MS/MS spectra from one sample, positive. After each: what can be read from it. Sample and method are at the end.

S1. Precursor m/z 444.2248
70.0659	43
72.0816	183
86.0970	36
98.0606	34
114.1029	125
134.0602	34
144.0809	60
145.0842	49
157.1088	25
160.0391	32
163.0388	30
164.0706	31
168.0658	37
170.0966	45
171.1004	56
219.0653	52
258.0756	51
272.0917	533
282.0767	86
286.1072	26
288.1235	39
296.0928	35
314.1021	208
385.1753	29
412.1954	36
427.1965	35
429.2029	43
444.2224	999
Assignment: By mass alone: 170.0966 C12H12N+, 168.0658 C8H10NO3+, 144.0809 C10H10N+, 114.1029 C5H12N3+, 98.0606 C5H8NO+, 86.0970 C5H12N+. Collision energy 27.5.

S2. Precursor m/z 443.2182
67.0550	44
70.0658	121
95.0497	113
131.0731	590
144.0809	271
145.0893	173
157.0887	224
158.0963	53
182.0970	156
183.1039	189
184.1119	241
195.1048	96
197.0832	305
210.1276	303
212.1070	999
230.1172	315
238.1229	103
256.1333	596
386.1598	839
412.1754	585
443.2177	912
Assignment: Precursor loses CH5N to 412.1754. Candidate ion formulas, none certain: C24H31N2O6+ (90% of fragment height). The first would be C24H30N2O6 as [M+H]+. If C24H31N2O6+: main product ions: 412.1754 C23H26NO6+, 386.1598 C21H24NO6+, 256.1333 C16H18NO2+, 238.1229 C16H16NO+, 230.1172 C14H16NO2+, 212.1070 C14H14NO+, 210.1276 C15H16N+, 184.1119 C13H14N+, 182.0970 C13H12N+, 158.0963 C11H12N+, 144.0809 C10H10N+, 95.0497 C6H7O+, 70.0658 C4H8N+, 67.0550 C5H7+. Collision energy 27.5.

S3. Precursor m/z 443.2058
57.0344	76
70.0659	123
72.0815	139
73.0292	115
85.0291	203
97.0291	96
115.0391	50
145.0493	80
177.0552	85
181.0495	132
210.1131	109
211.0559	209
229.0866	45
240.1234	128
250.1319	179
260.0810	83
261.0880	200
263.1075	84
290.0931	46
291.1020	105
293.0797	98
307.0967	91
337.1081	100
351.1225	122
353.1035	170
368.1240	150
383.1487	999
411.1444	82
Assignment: By mass alone: 97.0291 C5H5O2+, 85.0291 C4H5O2+, 72.0815 C4H10N+. Collision energy 27.5.

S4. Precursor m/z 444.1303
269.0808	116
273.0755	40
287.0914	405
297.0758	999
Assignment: Candidate ion formulas, none certain: C22H22NO9+ (94% of fragment height). Collision energy 27.5.

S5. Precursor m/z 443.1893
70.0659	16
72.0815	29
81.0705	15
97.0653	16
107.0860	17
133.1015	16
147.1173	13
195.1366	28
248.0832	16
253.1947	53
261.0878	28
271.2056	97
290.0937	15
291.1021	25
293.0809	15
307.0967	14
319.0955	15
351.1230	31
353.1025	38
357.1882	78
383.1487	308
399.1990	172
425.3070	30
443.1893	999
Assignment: Precursor loses CO2 to 399.1990, C3H2O3 to 357.1882. By mass alone: 133.1015 C10H13+, 107.0860 C8H11+, 97.0653 C6H9O+, 72.0815 C4H10N+. Collision energy 27.5.

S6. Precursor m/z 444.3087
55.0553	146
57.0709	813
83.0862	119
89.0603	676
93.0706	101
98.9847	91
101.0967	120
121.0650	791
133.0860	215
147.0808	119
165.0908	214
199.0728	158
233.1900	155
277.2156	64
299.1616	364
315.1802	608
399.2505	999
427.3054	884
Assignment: Precursor loses C2H7N to 399.2505. By mass alone: 133.0860 C6H13O3+, 121.0650 C8H9O+, 101.0967 C6H13O+, 93.0706 C7H9+, 89.0603 C4H9O2+, 83.0862 C6H11+. Possible markers: 133.0860 (polyethylene glycol unit), 89.0603 (polyethylene glycol unit). Collision energy 27.5.

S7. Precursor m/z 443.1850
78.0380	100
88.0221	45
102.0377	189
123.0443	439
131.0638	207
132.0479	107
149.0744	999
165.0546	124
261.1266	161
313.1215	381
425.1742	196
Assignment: Precursor loses H2O to 425.1742. Candidate ion formulas, none certain: C20H31N2O7S+ (88% of fragment height). The first would be C20H30N2O7S as [M+H]+. If C20H31N2O7S+: fragments: 425.1742 C20H29N2O6S+, 313.1215 C14H21N2O4S+, 261.1266 C11H21N2O3S+, 165.0546 C9H9O3+, 149.0744 C5H13N2OS+, 132.0479 C5H10NOS+, 131.0638 C5H11N2S+, 123.0443 C7H7O2+, 102.0377 C4H8NS+, 88.0221 C3H6NS+, 78.0380 C2H8NS+. Collision energy 27.5.

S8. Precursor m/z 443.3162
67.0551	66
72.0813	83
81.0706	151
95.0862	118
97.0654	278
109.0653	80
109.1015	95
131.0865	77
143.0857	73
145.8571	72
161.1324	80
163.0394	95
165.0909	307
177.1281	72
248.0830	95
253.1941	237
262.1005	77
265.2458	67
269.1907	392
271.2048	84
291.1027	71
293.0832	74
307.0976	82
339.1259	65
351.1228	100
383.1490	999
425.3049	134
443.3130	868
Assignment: By mass alone: 161.1324 C12H17+, 143.0857 C11H11+, 109.1015 C8H13+, 109.0653 C7H9O+, 97.0654 C6H9O+, 95.0862 C7H11+, 81.0706 C6H9+, 72.0813 C4H10N+. Collision energy 27.5.

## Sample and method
Species named by the depositors: Selaginella moellendorffii
Acquired on: Q Exactive
Dataset: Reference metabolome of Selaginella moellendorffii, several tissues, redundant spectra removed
